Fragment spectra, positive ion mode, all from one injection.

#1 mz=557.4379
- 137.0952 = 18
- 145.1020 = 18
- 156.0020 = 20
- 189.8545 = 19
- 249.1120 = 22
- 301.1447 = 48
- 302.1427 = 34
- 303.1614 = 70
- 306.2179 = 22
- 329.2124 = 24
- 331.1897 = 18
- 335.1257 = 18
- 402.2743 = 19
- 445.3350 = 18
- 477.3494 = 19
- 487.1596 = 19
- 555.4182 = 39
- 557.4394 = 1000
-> Fragments with one fitting formula: 145.1020 C11H13+. It comes off at 484 s.

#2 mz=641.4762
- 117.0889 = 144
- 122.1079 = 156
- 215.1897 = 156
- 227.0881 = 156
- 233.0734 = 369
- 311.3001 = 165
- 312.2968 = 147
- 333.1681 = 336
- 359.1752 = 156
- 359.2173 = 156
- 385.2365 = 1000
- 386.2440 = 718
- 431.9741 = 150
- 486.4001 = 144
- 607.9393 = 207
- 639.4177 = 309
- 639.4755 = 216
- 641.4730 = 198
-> Best ion formula, uncertain: C38H66NaO6+. It comes off at 534 s.

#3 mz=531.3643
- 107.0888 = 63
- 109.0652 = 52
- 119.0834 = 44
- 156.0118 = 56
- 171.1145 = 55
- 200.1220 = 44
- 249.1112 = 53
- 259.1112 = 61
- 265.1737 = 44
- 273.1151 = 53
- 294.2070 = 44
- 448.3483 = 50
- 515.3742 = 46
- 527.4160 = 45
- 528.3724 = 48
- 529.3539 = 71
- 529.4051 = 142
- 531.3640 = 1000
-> Fragments with one fitting formula: 109.0652 C7H9O+. It comes off at 458 s.

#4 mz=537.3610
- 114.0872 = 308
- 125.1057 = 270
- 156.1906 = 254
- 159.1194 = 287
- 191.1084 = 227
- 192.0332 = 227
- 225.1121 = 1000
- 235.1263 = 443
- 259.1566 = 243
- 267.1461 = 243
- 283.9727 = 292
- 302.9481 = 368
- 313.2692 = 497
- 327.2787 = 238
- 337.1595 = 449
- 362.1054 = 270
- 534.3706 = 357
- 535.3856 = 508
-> Unassigned. It comes off at 446 s.

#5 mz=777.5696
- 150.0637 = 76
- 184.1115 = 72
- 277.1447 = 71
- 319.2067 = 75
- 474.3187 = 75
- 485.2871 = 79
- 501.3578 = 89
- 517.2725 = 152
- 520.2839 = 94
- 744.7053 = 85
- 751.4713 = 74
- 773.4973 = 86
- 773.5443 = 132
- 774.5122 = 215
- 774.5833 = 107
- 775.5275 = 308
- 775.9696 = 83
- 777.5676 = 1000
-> Unassigned. It comes off at 478 s.

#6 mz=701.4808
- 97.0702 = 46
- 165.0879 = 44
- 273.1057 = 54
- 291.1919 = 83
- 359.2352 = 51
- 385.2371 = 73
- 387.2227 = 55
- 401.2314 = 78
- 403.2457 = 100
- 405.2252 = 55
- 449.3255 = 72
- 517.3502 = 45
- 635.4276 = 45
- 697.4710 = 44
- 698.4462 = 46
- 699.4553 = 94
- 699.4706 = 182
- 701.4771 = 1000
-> No confident match or formula. It comes off at 431 s.

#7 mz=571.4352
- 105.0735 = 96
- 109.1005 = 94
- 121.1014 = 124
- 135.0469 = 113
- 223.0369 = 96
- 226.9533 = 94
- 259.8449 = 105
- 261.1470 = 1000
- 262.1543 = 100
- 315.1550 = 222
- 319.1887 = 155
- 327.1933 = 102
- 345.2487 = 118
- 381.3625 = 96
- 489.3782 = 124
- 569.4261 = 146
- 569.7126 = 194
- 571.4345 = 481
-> Best ion formula, uncertain: C36H59O5+. It comes off at 506 s.
Fragment ions: 571.4345 C36H59O5+ (precursor) | 327.1933 C21H27O3+ | 319.1887 C19H27O4+ | 261.1470 C16H21O3+ | 121.1014 C9H13+ | 109.1005 C8H13+

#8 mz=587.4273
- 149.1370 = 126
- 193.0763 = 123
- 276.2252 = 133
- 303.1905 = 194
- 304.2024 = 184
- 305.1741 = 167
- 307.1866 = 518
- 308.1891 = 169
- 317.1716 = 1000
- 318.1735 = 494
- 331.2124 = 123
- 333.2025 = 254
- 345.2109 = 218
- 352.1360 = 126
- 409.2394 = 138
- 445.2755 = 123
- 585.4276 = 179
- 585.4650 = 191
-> Ranked ion formulas (unconfirmed): C31H59N2O8+ 0.12. It comes off at 505 s.

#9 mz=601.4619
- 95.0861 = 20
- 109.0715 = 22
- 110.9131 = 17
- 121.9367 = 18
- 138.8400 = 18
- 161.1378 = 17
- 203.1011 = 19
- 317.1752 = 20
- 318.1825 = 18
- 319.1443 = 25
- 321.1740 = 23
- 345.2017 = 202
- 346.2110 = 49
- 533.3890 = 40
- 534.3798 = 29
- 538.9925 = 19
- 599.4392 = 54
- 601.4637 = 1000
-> Fragments with one fitting formula: 95.0861 C7H11+. It comes off at 481 s.

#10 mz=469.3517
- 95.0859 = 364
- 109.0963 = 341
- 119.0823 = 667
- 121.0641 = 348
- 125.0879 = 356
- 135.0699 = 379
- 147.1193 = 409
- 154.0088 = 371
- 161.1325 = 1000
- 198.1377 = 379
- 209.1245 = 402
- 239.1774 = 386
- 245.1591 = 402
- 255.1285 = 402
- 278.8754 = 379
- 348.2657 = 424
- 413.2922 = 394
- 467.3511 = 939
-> Best ion formula, uncertain: C27H49O6+. Some main peaks are unassigned, so the spectrum may be mixed. It comes off at 432 s.

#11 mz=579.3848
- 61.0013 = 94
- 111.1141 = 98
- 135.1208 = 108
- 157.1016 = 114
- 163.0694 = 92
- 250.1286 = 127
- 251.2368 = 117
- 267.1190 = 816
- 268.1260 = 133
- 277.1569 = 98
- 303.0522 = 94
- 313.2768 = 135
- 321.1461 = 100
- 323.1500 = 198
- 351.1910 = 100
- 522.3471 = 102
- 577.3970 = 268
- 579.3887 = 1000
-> Fragments with one fitting formula: 157.1016 C12H13+. It comes off at 434 s.

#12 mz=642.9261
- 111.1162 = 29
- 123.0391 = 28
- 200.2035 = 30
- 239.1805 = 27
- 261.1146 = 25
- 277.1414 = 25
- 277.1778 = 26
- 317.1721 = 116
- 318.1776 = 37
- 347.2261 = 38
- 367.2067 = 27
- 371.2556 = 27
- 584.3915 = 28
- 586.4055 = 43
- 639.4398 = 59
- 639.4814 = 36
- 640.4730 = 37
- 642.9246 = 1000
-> Fragments with one fitting formula: 111.1162 C8H15+. It comes off at 460 s.

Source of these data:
Source given for the study: Homo sapiens
Instrument: maXis
Study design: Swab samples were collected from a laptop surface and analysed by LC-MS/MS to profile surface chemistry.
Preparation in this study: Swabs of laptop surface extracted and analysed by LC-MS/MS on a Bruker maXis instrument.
Run details: setting: laptop surface; material: laptop surface swab
Data set: laptop v3
